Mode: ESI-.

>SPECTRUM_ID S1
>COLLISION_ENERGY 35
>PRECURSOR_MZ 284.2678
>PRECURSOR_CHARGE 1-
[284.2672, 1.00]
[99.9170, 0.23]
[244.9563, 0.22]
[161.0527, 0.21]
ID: Ion formula probably C18H35O2-. What was isolated is the M+1 isotope of that ion. Retention 9.4 min.

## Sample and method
Source: Vibrio cholerae
Acquired on: Thermo Fusion Orbitrap
Strain: N16961 background
Method: hilic neg
Material: bacterial cells
Run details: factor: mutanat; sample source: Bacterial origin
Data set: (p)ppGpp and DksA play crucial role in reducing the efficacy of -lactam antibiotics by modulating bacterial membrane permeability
